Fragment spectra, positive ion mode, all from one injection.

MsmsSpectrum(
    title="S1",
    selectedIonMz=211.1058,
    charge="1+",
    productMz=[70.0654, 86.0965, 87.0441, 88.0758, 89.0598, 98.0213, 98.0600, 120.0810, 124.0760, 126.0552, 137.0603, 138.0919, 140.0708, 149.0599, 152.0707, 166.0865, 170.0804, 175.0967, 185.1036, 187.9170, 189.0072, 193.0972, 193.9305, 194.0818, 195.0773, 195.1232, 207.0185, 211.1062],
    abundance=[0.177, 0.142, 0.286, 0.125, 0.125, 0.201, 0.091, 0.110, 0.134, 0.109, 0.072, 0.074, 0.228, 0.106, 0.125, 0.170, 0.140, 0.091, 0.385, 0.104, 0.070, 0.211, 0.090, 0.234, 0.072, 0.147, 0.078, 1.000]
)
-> Ion C8H16N2NaO3+, likely [M+Na]+ of C8H16N2O3; structure open. Likely class: Carboxylic acids and derivatives. A better scan would help confirm this. Estimated probability 0.83. RT = 37 s.
Peak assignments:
  211.1062 = C8H16N2NaO3+ precursor
  152.0707 = C8H10NO2+ (loss of H6NNaO)
  140.0708 = C7H10NO2+ (loss of CH6NNaO)
  138.0919 = C8H12NO+ (loss of H4NNaO2)
  137.0603 = C8H9O2+ (loss of H7N2NaO)
  126.0552 = C6H8NO2+ (loss of C2H8NNaO)
  124.0760 = C7H10NO+ (loss of CH6NNaO2)
  120.0810 = C8H10N+ (loss of H6NNaO3)
  98.0600 = C5H8NO+
  98.0213 = C2H5NNaO2+
  89.0598 = C4H9O2+
  88.0758 = C4H10NO+
  87.0441 = C4H7O2+
  86.0965 = C5H12N+
  70.0654 = C4H8N+

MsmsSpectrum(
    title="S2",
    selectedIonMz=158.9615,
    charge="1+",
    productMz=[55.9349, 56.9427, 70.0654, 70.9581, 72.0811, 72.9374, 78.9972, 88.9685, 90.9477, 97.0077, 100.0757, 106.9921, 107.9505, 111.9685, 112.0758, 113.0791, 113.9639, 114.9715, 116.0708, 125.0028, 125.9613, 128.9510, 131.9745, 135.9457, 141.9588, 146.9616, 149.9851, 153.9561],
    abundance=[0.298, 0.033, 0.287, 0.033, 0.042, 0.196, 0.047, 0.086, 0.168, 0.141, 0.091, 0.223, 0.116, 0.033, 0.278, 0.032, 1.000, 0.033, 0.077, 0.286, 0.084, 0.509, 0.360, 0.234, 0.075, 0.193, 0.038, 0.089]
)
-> Likely inorganic or metal-containing ion. Estimated probability 0.80. RT = 38 s

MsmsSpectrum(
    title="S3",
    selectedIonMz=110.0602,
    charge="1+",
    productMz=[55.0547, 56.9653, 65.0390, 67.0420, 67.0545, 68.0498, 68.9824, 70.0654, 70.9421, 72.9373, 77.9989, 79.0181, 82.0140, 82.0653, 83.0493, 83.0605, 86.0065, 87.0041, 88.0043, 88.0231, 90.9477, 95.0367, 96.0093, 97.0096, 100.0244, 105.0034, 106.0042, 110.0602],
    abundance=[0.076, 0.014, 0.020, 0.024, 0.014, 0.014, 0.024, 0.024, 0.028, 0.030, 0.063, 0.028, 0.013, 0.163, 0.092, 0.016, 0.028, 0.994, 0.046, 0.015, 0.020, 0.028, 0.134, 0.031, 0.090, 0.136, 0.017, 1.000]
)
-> Ion formula probably C6H8NO+. A better scan would help confirm this. Much of the strong signal is not assigned to this ion. RT = 38 s

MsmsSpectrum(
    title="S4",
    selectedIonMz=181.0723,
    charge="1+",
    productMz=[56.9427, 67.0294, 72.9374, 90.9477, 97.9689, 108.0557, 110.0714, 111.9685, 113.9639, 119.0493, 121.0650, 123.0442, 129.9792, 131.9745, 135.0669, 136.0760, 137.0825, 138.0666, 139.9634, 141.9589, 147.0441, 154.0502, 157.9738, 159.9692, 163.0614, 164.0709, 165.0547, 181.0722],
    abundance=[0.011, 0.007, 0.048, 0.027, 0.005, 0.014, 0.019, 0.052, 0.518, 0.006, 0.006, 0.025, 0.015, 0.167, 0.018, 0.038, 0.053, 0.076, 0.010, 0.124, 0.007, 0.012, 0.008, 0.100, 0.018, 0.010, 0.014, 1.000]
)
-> Ion formula C7H9N4O2+; adduct and structure open. RT = 39 s

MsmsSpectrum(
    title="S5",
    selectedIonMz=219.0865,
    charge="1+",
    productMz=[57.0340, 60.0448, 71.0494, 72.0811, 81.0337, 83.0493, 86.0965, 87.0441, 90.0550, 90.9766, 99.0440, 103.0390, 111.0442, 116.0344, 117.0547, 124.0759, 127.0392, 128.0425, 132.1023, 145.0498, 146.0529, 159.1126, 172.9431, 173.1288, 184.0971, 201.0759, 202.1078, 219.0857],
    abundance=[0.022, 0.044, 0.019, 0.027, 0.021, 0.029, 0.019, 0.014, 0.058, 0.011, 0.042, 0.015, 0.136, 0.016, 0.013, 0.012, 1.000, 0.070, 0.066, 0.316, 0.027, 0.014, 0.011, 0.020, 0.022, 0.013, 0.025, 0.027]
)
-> Ion C9H15O6+, likely [M+H]+ of C9H14O6; structure open. Estimated probability 0.73. RT = 40 s.
Peak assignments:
  219.0857 = C9H15O6+ precursor
  145.0498 = C6H9O4+ (loss of C3H6O2)
  127.0392 = C6H7O3+ (loss of C3H8O3)
  111.0442 = C6H7O2+
  99.0440 = C5H7O2+

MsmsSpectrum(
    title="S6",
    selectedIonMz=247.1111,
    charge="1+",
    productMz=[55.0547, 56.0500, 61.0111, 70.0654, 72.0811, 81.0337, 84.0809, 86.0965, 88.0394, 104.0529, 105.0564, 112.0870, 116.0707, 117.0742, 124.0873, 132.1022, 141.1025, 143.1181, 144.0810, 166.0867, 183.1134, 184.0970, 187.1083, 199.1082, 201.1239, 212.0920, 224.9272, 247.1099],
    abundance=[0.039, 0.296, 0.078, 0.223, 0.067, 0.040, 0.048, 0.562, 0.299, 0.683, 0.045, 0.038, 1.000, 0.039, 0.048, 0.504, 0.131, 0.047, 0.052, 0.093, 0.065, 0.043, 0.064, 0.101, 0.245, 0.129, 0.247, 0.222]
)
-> [M+H]+ of C10H18N2O3S; a weak lead is Methionylproline, CSCCC(N)C(=O)N1CCCC1C(=O)O or something close to it. Likely class: Carboxylic acids and derivatives. Estimated probability 0.67. RT = 44 s.
Peak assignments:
  247.1099 = C10H19N2O3S+ precursor
  201.1239 = C9H17N2O3+ (loss of CH2S)
  199.1082 = C9H15N2O3+ (loss of CH4S)
  187.1083 = C8H15N2O3+ (loss of C2H4S)
  184.0970 = C9H14NO3+ (loss of CH5NS)
  183.1134 = C9H15N2O2+ (loss of CH4OS)
  166.0867 = C9H12NO2+ (loss of CH7NOS)
  144.0810 = C10H10N+
  143.1181 = C7H15N2O+
  141.1025 = C7H13N2O+
  132.1022 = C6H14NO2+
  116.0707 = C5H10NO2+
  104.0529 = C4H10NS+
  88.0394 = C3H6NO2+
  86.0965 = C5H12N+
  84.0809 = C5H10N+
  81.0337 = C5H5O+
  72.0811 = C4H10N+
  70.0654 = C4H8N+
  61.0111 = C2H5S+
  56.0500 = C3H6N+
Possible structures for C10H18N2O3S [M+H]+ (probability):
  Methionylproline, CSCCC(N)C(=O)N1CCCC1C(=O)O 0.67
  none of these 0.33

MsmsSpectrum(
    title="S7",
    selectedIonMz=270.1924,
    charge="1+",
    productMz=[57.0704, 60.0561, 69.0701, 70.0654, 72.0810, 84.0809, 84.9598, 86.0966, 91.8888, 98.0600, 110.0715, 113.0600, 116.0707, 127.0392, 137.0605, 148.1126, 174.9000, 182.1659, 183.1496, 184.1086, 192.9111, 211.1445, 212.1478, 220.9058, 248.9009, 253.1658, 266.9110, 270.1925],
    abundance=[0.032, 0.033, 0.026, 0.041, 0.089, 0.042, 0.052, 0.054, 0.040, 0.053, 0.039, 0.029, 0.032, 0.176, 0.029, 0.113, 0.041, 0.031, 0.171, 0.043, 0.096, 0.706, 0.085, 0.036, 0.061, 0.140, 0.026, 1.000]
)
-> Ion C12H24N5O2+, likely [M+H]+ of C12H23N5O2; structure open. Likely class: Carboxylic acids and derivatives. Estimated probability 0.78. RT = 45 s.
Peak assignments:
  270.1925 = C12H24N5O2+ precursor
  253.1658 = C12H21N4O2+ (loss of NH3)
  211.1445 = C11H19N2O2+ (loss of CH5N3)
  184.1086 = C8H14N3O2+ (loss of C4H10N2)
  183.1496 = C10H19N2O+ (loss of C2H5N3O)
  182.1659 = C10H20N3+ (loss of C2H4N2O2)
  148.1126 = C10H14N+
  137.0605 = C8H9O2+
  116.0707 = C5H10NO2+
  113.0600 = C6H9O2+
  110.0715 = C5H8N3+
  98.0600 = C5H8NO+
  86.0966 = C5H12N+
  84.0809 = C5H10N+
  72.0810 = C4H10N+
  70.0654 = C4H8N+
  57.0704 = C4H9+
Possible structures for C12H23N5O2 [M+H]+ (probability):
  cyclo(L-Leu-Arg), CC(C)CC1NC(=O)C(CCCNC(=N)N)NC1=O 0.33
  CCC(C)C1NC(=O)C(CCCNC(=N)N)NC1=O (in silico) 0.05
  none of these 0.62

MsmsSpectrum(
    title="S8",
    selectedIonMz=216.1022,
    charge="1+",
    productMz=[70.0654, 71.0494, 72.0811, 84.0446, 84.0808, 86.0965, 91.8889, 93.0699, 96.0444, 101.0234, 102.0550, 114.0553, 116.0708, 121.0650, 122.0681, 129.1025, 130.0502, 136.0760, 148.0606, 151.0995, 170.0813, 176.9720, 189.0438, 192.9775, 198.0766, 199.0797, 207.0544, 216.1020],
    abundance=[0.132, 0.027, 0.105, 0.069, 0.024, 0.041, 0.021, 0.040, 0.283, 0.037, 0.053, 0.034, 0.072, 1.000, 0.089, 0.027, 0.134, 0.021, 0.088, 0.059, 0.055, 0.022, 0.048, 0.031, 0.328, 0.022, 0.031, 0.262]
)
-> Ion formula probably C13H14NO2+. Estimated probability 0.80. RT = 46 s.
Peak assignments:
  216.1020 = C13H14NO2+ precursor
  121.0650 = C8H9O+ (loss of C5H5NO)
  116.0708 = C5H10NO2+
  102.0550 = C4H8NO2+
  96.0444 = C5H6NO+
  84.0446 = C4H6NO+
  70.0654 = C4H8N+

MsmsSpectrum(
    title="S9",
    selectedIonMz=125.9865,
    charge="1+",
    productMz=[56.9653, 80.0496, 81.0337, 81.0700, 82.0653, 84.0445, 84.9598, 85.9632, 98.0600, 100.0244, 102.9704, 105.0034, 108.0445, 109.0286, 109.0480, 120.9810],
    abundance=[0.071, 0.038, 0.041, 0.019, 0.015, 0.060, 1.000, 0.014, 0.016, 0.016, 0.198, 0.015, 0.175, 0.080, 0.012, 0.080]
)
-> Likely calcium adduct ion: CaC3H4NO2+. Estimated probability 0.65. RT = 48 s

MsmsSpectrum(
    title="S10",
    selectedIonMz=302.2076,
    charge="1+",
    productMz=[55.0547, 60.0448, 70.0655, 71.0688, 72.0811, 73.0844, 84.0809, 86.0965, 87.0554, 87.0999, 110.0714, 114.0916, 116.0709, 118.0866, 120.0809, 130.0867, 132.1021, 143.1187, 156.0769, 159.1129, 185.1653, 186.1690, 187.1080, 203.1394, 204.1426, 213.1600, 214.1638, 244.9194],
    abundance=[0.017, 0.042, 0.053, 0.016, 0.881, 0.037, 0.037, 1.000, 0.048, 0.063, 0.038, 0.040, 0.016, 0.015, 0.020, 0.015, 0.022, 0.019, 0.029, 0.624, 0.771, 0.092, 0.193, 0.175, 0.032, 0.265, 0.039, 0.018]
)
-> [M+H]+ of C14H27N3O4; a weak lead is Val-Ala-Ile, CCC(C)C(NC(=O)C(C)NC(=O)C(N)C(C)C)C(=O)O or something close to it. Likely class: Polypeptides. Estimated probability 0.51. RT = 48 s.
Peak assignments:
  213.1600 = C11H21N2O2+ (loss of C3H7NO2)
  203.1394 = C9H19N2O3+ (loss of C5H9NO)
  187.1080 = C8H15N2O3+
  185.1653 = C10H21N2O+
  159.1129 = C7H15N2O2+
  87.0554 = C3H7N2O+
  86.0965 = C5H12N+
  72.0811 = C4H10N+
  70.0655 = C4H8N+
  60.0448 = C2H6NO+

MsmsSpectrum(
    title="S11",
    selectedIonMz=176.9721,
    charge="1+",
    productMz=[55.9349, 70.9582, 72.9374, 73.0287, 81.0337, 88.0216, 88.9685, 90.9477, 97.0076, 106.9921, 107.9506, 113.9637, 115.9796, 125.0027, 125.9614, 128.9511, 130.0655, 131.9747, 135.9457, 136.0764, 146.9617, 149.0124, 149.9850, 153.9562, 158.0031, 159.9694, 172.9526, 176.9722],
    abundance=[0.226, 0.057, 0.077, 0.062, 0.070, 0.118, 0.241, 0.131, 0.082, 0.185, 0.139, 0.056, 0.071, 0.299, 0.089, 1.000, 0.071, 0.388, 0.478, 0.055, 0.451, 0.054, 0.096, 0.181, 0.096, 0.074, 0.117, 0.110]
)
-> Likely inorganic or metal-containing ion. Estimated probability 0.80. RT = 48 s

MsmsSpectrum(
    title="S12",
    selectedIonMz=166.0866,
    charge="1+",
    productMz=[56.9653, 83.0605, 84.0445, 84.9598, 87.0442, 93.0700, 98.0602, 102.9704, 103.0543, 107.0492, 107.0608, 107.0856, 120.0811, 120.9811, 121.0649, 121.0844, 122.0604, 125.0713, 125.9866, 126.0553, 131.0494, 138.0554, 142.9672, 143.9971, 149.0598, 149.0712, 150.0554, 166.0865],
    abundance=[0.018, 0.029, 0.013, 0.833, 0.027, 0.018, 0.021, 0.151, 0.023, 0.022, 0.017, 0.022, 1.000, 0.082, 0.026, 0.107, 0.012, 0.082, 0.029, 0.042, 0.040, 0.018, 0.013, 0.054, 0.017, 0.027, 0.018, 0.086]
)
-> Ion formula C9H12NO2+; adduct and structure open. Possibly formed in the source. Much of the strong signal is not assigned to this ion. RT = 50 s

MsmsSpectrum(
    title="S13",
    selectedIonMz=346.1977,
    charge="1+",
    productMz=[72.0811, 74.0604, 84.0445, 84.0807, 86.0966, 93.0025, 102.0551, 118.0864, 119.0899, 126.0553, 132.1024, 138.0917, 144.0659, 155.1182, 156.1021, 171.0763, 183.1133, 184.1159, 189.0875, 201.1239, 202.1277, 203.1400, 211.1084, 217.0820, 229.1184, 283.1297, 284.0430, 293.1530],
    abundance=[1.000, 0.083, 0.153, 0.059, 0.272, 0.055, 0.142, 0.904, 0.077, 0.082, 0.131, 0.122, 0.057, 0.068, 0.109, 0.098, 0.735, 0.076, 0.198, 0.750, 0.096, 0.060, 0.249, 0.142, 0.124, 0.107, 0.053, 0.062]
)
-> [M+H]+ of C15H27N3O6; a weak lead is Glu-Val-Val, CC(C)C(NC(=O)C(NC(=O)C(N)CCC(=O)O)C(C)C)C(=O)O or something close to it. Likely class: Polypeptides. Estimated probability 0.60. RT = 50 s.
Peak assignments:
  283.1297 = C13H19N2O5+ (loss of C2H9NO)
  229.1184 = C10H17N2O4+
  217.0820 = C8H13N2O5+
  211.1084 = C10H15N2O3+
  203.1400 = C9H19N2O3+
  201.1239 = C9H17N2O3+
  189.0875 = C7H13N2O4+
  183.1133 = C9H15N2O2+
  171.0763 = C7H11N2O3+
  156.1021 = C8H14NO2+
  155.1182 = C8H15N2O+
  144.0659 = C6H10NO3+
  138.0917 = C8H12NO+
  132.1024 = C6H14NO2+
  126.0553 = C6H8NO2+
  118.0864 = C5H12NO2+
  102.0551 = C4H8NO2+
  86.0966 = C5H12N+
  84.0807 = C5H10N+
  84.0445 = C4H6NO+
  74.0604 = C3H8NO+
  72.0811 = C4H10N+
Possible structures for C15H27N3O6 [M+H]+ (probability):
  Glu-Val-Val, CC(C)C(NC(=O)C(NC(=O)C(N)CCC(=O)O)C(C)C)C(=O)O 0.60
  none of these 0.40

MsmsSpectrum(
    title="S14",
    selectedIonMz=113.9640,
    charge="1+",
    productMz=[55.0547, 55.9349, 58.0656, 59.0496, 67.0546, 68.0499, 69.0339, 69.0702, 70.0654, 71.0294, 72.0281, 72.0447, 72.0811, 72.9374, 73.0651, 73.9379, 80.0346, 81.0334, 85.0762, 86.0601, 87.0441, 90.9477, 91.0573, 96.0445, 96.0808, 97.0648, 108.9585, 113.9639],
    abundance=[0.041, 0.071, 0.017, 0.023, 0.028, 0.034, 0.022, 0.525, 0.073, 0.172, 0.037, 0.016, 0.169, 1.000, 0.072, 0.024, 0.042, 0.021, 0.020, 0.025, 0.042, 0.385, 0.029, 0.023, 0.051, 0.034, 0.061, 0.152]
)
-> Likely iron adduct ion: FeC2H4NO+. A better scan would help confirm this. Estimated probability 0.95. RT = 51 s

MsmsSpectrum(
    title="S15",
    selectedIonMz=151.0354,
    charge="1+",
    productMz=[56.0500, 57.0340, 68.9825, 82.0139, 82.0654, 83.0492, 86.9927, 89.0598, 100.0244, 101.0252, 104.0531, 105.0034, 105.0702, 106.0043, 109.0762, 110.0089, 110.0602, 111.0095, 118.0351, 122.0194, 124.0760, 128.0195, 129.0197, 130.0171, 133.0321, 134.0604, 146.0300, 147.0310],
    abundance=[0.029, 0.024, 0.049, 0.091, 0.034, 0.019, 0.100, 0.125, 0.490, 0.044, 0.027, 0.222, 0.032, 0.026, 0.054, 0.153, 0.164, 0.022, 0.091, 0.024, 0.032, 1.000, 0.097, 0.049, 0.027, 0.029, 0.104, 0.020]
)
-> Likely magnesium adduct ion: MgC5H7N2O2+. Estimated probability 0.79. RT = 53 s

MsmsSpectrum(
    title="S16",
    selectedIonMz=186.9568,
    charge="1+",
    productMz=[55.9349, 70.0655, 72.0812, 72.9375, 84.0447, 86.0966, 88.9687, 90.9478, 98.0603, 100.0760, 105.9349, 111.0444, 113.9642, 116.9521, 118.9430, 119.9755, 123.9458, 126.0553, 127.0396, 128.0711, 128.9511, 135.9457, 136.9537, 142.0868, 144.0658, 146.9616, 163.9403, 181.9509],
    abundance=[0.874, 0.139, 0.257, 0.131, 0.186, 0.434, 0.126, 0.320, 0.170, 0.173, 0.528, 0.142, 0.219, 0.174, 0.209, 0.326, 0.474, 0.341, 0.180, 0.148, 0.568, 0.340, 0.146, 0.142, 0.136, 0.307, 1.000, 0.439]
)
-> Likely inorganic or metal-containing ion. Estimated probability 0.80. RT = 54 s

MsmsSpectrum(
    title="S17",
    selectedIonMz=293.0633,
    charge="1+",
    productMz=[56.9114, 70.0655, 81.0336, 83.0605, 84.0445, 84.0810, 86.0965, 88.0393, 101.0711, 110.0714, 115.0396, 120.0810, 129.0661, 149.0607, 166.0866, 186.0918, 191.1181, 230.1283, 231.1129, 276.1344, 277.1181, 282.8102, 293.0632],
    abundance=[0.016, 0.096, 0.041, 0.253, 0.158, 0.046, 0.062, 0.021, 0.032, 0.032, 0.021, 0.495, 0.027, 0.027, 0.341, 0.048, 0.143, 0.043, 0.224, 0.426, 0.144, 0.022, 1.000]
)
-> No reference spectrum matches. No confident formula. Low-mass fragments fit 129.0661 C5H9N2O2+, 110.0714 C5H8N3+, 101.0711 C4H9N2O+, 86.0965 C5H12N+, 84.0810 C5H10N+, 84.0445 C4H6NO+, 83.0605 C4H7N2+, 81.0336 C5H5O+, 70.0655 C4H8N+. Possible markers: 84.0445 (glutamate or glutamine fragment), 70.0655 (proline immonium). RT = 54 s

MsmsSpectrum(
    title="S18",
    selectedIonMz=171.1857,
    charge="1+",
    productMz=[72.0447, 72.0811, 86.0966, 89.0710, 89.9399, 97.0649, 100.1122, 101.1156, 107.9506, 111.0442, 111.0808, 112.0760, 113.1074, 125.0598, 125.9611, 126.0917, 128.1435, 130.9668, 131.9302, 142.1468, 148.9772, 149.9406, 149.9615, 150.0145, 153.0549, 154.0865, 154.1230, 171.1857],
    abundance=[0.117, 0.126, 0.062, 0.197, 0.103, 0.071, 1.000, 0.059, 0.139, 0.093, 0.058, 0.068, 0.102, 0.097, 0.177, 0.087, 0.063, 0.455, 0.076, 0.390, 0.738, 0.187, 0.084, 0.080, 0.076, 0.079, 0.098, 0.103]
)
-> Ion formula C10H23N2+; adduct and structure open. A better scan would help confirm this. Much of the strong signal is not assigned to this ion. RT = 55 s

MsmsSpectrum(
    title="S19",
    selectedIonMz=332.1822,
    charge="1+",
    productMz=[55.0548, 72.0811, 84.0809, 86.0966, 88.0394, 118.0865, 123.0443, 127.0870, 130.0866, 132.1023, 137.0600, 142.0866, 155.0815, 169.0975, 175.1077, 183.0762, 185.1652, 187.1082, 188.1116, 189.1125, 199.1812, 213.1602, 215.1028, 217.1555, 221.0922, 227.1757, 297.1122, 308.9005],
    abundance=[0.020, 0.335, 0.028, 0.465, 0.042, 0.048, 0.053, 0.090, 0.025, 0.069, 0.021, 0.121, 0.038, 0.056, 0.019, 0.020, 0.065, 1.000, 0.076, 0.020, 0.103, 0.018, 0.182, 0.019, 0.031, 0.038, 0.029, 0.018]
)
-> [M+H]+ of C14H25N3O6; a weak lead is Asp-Val-Val, CC(C)C(NC(=O)C(NC(=O)C(N)CC(=O)O)C(C)C)C(=O)O or something close to it. Likely class: Polypeptides. Estimated probability 0.63. RT = 57 s.
Peak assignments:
  215.1028 = C9H15N2O4+
  199.1812 = C11H23N2O+
  187.1082 = C8H15N2O3+
  185.1652 = C10H21N2O+
  169.0975 = C8H13N2O2+
  142.0866 = C7H12NO2+
  132.1023 = C6H14NO2+
  127.0870 = C6H11N2O+
  123.0443 = C7H7O2+
  118.0865 = C5H12NO2+
  88.0394 = C3H6NO2+
  86.0966 = C5H12N+
  72.0811 = C4H10N+
Possible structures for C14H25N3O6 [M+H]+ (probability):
  Asp-Val-Val, CC(C)C(NC(=O)C(NC(=O)C(N)CC(=O)O)C(C)C)C(=O)O 0.63
  none of these 0.37

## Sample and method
Organism or sample type: Homo sapiens
MS platform: Q Exactive
Preparation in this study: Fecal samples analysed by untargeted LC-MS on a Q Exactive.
Material: feces
Clinical group: inflammatory bowel disease
Project: IBD Stool Samples Metabolomics
